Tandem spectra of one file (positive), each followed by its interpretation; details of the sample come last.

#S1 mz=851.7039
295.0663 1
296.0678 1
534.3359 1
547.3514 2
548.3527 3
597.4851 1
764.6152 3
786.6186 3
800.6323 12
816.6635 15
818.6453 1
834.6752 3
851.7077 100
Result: Ion formula probably C53H96NaO6+. Another ion of the same compound would help confirm this. Retention time: 609 s.

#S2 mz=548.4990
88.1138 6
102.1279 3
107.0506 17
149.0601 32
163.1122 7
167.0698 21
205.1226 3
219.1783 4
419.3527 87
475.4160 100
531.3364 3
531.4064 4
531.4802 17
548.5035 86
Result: [M+NH4]+ of C35H62O3; probably Irganox 1076, CCCCCCCCCCCCCCCCCCOC(=O)CCc1cc(C(C)(C)C)c(O)c(C(C)(C)C)c1 or a near isomer. Likely class: Fatty Acyls. Retention time: 648 s.
Annotated peaks: 149.0601 = C9H9O2+; 163.1122 = C11H15O+; 167.0698 = C9H11O3+; 419.3527 = C27H47O3+ (C8H19N lost); 475.4160 = C31H55O3+ (C4H11N lost); 531.4802 = C35H63O3+ (NH3 lost); 548.5035 = precursor
Ranked candidates for C35H62O3 [M+NH4]+: Irganox 1076, CCCCCCCCCCCCCCCCCCOC(=O)CCc1cc(C(C)(C)C)c(O)c(C(C)(C)C)c1: 0.39; octadecyl 3-(2,3-ditert-butyl-4-hydroxyphenyl)propanoate, CCCCCCCCCCCCCCCCCCOC(=O)CCc1ccc(O)c(C(C)(C)C)c1C(C)(C)C: 0.03; none of these: 0.58

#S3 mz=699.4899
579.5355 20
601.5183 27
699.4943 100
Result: C37H73NaO8P+; most likely C37H73O8P as [M+Na]+. No structure assigned. Likely class: Glycerophospholipids. Retention time: 688 s.
Annotated peaks: 579.5355 = C35H72NaO4+ (C2HO4P lost); 601.5183 = C37H70NaO4+ (H3PO4 lost); 699.4943 = precursor

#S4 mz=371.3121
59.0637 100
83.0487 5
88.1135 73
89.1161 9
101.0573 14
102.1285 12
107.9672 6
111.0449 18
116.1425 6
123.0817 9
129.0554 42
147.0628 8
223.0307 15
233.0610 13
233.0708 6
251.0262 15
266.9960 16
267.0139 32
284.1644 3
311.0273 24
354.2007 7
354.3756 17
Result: Low-mass fragments fit 129.0554 C6H9O3+, 123.0817 C8H11O+, 116.1425 C7H18N+, 111.0449 C6H7O2+, 102.1285 C6H16N+. Formula: undetermined. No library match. Retention time: 707 s.

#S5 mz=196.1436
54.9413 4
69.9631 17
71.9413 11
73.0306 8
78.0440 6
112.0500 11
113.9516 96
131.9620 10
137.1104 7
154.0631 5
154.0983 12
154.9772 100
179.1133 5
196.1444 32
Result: Neutral losses: C3H6 to 154.0983. Low-mass fragments fit 112.0500 C4H6N3O+. Formula: undetermined. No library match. Retention time: 725 s.

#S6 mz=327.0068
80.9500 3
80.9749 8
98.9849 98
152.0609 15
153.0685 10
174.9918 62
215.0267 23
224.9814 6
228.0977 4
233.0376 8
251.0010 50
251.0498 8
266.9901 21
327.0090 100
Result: C9H19Cl3O4P+; most likely C9H18Cl3O4P as [M+H]+. No structure assigned. Retention time: 767 s.

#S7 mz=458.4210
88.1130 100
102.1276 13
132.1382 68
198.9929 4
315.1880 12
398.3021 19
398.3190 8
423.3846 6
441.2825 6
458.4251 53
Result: Tentative formulas, best first: C27H56NO4+ (score 0.69, explains 55%). If C27H56NO4+: assigned ions: 423.3846 C27H51O3+, 132.1382 C7H18NO+, 102.1276 C6H16N+, 88.1130 C5H14N+. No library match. Retention time: 804 s.

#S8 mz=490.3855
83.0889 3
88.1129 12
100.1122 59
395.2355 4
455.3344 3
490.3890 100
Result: C30H52NO4+; most likely C30H51NO4 as [M+H]+. No structure assigned. Retention time: 807 s.
Annotated peaks: 88.1129 = C5H14N+; 100.1122 = C6H14N+; 490.3890 = precursor

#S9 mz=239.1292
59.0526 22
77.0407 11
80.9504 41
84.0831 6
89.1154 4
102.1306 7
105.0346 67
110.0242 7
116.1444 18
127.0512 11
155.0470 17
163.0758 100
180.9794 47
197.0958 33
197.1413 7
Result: Formula: undetermined. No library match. Retention time: 810 s.

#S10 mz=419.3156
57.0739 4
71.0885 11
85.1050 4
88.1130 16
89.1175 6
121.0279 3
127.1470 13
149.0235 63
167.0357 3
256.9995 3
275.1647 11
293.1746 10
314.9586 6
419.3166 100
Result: Ion formula probably C26H43O4+. This spectrum alone may not be enough to confirm it. Retention time: 851 s.
Annotated peaks: 121.0279 = C7H5O2+; 149.0235 = C8H5O3+; 275.1647 = C17H23O3+ (C9H20O lost); 293.1746 = C17H25O4+ (C9H18 lost); 419.3166 = precursor

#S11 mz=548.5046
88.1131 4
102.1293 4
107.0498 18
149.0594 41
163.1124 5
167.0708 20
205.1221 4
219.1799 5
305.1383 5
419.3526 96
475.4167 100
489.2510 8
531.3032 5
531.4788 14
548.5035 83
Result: [M+NH4]+ of C35H62O3; probably Irganox 1076, CCCCCCCCCCCCCCCCCCOC(=O)CCc1cc(C(C)(C)C)c(O)c(C(C)(C)C)c1 or a near isomer. Retention time: 862 s.
Annotated peaks: 107.0498 = C7H7O+; 149.0594 = C9H9O2+; 163.1124 = C11H15O+; 167.0708 = C9H11O3+; 419.3526 = C27H47O3+ (C8H19N lost); 475.4167 = C31H55O3+ (C4H11N lost); 531.4788 = C35H63O3+ (NH3 lost); 548.5035 = precursor
Ranked candidates for C35H62O3 [M+NH4]+: Irganox 1076, CCCCCCCCCCCCCCCCCCOC(=O)CCc1cc(C(C)(C)C)c(O)c(C(C)(C)C)c1: 0.38; octadecyl 3-(2,3-ditert-butyl-4-hydroxyphenyl)propanoate, CCCCCCCCCCCCCCCCCCOC(=O)CCc1ccc(O)c(C(C)(C)C)c1C(C)(C)C: 0.03; none of these: 0.59

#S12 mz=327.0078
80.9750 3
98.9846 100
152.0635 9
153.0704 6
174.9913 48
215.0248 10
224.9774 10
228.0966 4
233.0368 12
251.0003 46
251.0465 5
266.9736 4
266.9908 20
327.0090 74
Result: C9H19Cl3O4P+; most likely C9H18Cl3O4P as [M+H]+. No structure assigned. Retention time: 907 s.

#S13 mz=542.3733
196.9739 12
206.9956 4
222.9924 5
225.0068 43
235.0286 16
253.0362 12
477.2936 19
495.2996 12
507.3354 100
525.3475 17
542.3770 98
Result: Neutral losses: NH3 to 525.3475, H2O + NH3 to 507.3354. Formula: undetermined. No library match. Retention time: 911 s.

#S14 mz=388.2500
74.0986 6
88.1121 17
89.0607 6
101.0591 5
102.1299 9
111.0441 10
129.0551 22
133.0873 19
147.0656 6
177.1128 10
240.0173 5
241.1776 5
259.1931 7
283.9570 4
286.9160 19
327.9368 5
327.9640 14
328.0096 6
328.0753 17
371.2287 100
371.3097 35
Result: Low-mass fragments fit 89.0607 C4H9O2+, 88.1121 C5H14N+. Formula: undetermined. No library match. Retention time: 1062 s.

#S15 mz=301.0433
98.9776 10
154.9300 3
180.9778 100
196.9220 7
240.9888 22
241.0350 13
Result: Reads as inorganic or metal-containing ion. Retention time: 1108 s.

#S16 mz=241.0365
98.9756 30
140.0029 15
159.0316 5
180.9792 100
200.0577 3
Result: Tentative formulas, best first: C10H10ClN2O3+ (score 0.31, explains 88%). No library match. Retention time: 1111 s.

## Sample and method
Material: lipid standards
Method: positive mode
Run type: standard
Study: Metabolomics Workbench ST000674 - GNPS - Bmal1-ethanol based diet and liver injury
